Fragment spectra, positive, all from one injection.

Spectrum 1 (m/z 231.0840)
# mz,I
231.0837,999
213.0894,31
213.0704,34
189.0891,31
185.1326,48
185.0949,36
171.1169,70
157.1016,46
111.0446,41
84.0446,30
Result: Composition C8H16NaO6+; not identified further. A better scan would help confirm this. RT = 0.8 min

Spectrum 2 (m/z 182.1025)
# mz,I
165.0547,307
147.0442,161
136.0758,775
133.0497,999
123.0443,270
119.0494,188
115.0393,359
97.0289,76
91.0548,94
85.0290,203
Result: Ion C6H16NO5+, likely [M+NH4]+ of C6H12O5; structure open. RT = 0.9 min

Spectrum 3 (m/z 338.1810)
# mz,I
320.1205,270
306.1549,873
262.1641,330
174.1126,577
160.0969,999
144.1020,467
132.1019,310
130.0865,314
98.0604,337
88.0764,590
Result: Ion C14H28NO8+, likely [M+H]+ of C14H27NO8; structure open. RT = 0.9 min

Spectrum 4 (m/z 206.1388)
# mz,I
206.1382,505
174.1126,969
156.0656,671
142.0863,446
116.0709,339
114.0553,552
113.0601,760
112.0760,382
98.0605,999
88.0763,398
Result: Ion C9H20NO4+, likely [M+H]+ of C9H19NO4; structure open. RT = 0.9 min

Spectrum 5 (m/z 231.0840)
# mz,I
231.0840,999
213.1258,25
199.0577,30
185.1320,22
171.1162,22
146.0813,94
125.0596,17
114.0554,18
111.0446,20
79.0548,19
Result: Ion C8H16NaO6+, likely [M+Na]+ of C8H16O6; structure open. RT = 0.9 min

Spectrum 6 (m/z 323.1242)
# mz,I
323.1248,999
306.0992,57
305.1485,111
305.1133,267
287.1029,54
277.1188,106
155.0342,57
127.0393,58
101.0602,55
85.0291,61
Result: Main product ions: 305.1133 C15H17N2O5+, 277.1188 C14H17N2O4+, 127.0393 C6H7O3+, 85.0291 C4H5O2+. Best ion formula, uncertain: C15H19N2O6+. RT = 1.1 min

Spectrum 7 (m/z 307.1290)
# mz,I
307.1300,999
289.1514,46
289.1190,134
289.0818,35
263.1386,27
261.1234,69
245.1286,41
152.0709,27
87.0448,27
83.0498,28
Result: Peaks explained: 289.1190 C15H17N2O4+, 261.1234 C14H17N2O3+, 245.1286 C14H17N2O2+, 152.0709 C8H10NO2+, 87.0448 C4H7O2+, 83.0498 C5H7O+. Best ion formula, uncertain: C15H19N2O5+. RT = 1.1 min

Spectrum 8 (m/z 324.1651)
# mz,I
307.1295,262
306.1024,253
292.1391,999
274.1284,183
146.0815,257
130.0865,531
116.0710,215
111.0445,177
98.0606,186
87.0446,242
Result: Best ion formula, uncertain: C13H26NO8+. RT = 1.1 min

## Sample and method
Source given for the study: environmental samples
MS platform: Q Exactive
Preparation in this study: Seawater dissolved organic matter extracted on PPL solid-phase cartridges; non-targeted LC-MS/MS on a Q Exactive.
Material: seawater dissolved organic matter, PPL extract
Extract: PPL solid-phase extraction
Setting: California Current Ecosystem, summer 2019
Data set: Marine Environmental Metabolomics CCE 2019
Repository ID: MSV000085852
